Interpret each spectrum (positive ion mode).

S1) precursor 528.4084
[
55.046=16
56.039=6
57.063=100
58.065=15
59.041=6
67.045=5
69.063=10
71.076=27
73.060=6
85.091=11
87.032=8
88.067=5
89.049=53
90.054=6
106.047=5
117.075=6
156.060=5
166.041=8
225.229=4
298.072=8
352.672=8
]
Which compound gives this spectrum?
Tentative composition C26H58NO9+. A better scan would help confirm this. Some main peaks are unassigned, so the spectrum may be mixed. RT = 2.4 min

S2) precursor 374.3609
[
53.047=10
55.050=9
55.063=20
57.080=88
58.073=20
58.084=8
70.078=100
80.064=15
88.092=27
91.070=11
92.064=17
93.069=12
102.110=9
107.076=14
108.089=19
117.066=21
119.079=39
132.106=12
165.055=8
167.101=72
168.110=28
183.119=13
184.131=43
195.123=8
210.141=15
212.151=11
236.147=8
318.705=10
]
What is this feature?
Tentative composition C22H48NO3+. Another ion of the same compound would help confirm this. Some main peaks are unassigned, so the spectrum may be mixed. RT = 2.6 min

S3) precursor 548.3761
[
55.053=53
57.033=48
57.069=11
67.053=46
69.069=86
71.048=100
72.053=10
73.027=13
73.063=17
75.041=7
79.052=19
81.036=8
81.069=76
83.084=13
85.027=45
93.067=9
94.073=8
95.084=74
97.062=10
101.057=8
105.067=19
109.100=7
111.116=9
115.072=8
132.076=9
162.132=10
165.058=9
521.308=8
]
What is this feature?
C28H54NO9+; most likely C28H50O9 as [M+NH4]+. No structure assigned. RT = 2.6 min.
Fragment ions: 111.116 C8H15+ | 109.100 C8H13+ | 95.084 C7H11+ | 85.027 C4H5O2+ | 83.084 C6H11+ | 81.069 C6H9+ | 73.063 C4H9O+ | 73.027 C3H5O2+ | 71.048 C4H7O+ | 69.069 C5H9+ | 67.053 C5H7+ | 57.069 C4H9+ | 57.033 C3H5O+ | 55.053 C4H7+

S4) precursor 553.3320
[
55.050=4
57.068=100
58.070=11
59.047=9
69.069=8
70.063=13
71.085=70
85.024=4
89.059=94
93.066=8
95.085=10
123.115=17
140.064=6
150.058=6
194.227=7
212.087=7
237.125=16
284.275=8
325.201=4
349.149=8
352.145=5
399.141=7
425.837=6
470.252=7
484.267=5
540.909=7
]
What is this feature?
Fragments with one fitting formula: 89.059 C4H9O2+, 71.085 C5H11+, 70.063 C4H8N+, 69.069 C5H9+, 57.068 C4H9+. No formula scored well. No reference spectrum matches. RT = 2.6 min

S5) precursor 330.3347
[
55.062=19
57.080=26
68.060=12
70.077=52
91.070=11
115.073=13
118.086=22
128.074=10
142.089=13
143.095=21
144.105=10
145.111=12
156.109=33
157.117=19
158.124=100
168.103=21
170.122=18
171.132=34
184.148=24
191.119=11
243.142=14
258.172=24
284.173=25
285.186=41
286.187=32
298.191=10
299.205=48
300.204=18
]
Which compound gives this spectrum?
Tentative composition C20H44NO2+. Some main peaks are unassigned, so the spectrum may be mixed. RT = 2.6 min

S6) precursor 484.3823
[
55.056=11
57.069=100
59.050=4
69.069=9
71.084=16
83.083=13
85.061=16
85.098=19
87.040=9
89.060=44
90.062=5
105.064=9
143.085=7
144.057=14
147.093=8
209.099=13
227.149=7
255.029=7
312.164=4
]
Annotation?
Tentative composition C24H54NO8+. RT = 2.4 min.
Fragment ions: 143.085 C11H11+ | 89.060 C4H9O2+ | 71.084 C5H11+ | 69.069 C5H9+ | 59.050 C3H7O+ | 57.069 C4H9+ | 55.056 C4H7+
Candidates for C24H50O8 [M+NH4]+, with the chance of each: 0.38 CCCCCCCCCCOCCOCCOCCOCCOCCOCCOCCO | 0.62 something else

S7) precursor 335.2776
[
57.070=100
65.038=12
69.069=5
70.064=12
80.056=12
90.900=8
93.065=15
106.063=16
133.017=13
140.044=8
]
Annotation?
Fragments with one fitting formula: 70.064 C4H8N+, 57.070 C4H9+. No formula scored well. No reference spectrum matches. RT = 2.5 min

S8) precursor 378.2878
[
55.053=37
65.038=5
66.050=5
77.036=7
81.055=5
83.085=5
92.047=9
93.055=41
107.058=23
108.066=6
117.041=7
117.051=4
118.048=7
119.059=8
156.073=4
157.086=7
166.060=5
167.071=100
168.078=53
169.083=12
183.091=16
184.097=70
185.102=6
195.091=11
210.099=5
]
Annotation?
Fragments with one fitting formula: 118.048 C4H8NO3+, 55.053 C4H7+. No formula scored well. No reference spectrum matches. RT = 2.5 min

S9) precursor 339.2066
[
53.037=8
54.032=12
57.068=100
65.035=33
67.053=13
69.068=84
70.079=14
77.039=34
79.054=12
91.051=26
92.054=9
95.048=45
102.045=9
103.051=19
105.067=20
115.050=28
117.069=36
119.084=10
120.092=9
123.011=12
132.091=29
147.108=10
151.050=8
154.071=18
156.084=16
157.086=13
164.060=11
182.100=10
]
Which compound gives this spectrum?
Tentative composition C21H27N2O2+. A better scan would help confirm this. RT = 2.6 min.
Fragment ions: 151.050 C7H7N2O2+ | 119.084 C9H11+ | 117.069 C9H9+ | 115.050 C4H7N2O2+ | 103.051 C3H7N2O2+ | 95.048 C6H7O+ | 91.051 C2H7N2O2+ | 79.054 C6H7+ | 77.039 C6H5+ | 69.068 C5H9+ | 67.053 C5H7+ | 57.068 C4H9+ | 54.032 C3H4N+ | 53.037 C4H5+

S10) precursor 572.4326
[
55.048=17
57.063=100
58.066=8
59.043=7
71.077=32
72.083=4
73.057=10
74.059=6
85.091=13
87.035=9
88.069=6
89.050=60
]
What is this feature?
Composition C28H62NO10+; not identified further. A better scan would help confirm this. Some main peaks are unassigned, so the spectrum may be mixed. RT = 2.4 min

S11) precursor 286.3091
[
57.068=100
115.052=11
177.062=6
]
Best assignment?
Tentative composition C18H40NO+. A better scan would help confirm this. Some main peaks are unassigned, so the spectrum may be mixed. RT = 2.3 min

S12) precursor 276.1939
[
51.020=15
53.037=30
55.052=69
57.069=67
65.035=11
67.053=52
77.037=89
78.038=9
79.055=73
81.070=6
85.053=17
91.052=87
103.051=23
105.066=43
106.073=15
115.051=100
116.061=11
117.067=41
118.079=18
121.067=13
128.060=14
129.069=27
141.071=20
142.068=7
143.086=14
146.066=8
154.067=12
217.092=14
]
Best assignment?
Composition C17H26NO2+; not identified further. A better scan would help confirm this. Some main peaks are unassigned, so the spectrum may be mixed. RT = 2.3 min

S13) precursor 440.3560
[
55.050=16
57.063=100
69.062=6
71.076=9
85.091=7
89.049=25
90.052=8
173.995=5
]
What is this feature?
Tentative composition C22H50NO7+. A better scan would help confirm this. Some main peaks are unassigned, so the spectrum may be mixed. RT = 2.4 min

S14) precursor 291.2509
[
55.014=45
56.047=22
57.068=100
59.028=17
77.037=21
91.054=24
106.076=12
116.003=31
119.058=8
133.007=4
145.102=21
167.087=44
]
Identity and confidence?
Tentative composition C16H35O4+. A better scan would help confirm this. RT = 2.5 min

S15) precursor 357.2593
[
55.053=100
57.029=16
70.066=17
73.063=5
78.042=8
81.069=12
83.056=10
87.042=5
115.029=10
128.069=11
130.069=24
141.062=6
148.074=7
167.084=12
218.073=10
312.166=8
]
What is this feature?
Fragments with one fitting formula: 70.066 C4H8N+, 55.053 C4H7+. No formula scored well. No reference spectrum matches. RT = 2.5 min

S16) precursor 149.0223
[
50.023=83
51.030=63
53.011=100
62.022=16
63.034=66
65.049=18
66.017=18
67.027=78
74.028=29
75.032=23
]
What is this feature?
Tentative composition C8H5O3+. Some main peaks are unassigned, so the spectrum may be mixed. RT = 2.6 min

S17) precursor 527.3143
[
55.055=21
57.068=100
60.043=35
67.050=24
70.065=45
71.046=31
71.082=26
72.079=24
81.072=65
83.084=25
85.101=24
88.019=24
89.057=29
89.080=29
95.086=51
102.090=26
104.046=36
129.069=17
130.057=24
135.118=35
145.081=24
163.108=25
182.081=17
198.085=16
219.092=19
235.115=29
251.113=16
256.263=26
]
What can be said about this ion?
Fragments with one fitting formula: 95.086 C7H11+, 85.101 C6H13+, 83.084 C6H11+, 72.079 C4H10N+, 70.065 C4H8N+, 60.043 C2H6NO+, 55.055 C4H7+. No formula scored well. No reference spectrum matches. RT = 2.5 min

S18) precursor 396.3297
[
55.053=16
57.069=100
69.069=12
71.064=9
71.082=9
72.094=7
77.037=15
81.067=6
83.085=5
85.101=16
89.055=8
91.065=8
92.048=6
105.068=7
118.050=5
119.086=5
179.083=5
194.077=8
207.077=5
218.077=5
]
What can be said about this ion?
Tentative composition C20H46NO6+. RT = 2.4 min.
Fragment ions: 119.086 C9H11+ | 105.068 C8H9+ | 85.101 C6H13+ | 83.085 C6H11+ | 77.037 C6H5+ | 69.069 C5H9+ | 57.069 C4H9+ | 55.053 C4H7+
Candidates for C20H42O6 [M+NH4]+, with the chance of each: 0.38 2-[2-[2-[2-(2-decoxyethoxy)ethoxy]ethoxy]ethoxy]ethanol, CCCCCCCCCCOCCOCCOCCOCCOCCO | 0.05 2-[2-[12-[2-(2-hydroxyethoxy)ethoxy]dodecoxy]ethoxy]ethanol, OCCOCCOCCCCCCCCCCCCOCCOCCO | 0.57 something else

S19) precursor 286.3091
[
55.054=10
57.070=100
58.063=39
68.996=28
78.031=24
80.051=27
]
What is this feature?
Tentative composition C18H40NO+. RT = 2.3 min

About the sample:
Species: Antarctic bacteria
Instrument: Agilent QTOF
Study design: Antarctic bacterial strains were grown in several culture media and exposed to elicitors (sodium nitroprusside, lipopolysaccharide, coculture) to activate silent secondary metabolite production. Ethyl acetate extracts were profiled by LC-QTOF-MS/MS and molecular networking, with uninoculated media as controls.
Treatment: sodium nitroprusside (SNP)
Medium: ES
Study: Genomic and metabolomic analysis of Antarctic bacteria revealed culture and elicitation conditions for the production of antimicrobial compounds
Keywords: Metabolome, Antarctic, Bacteria
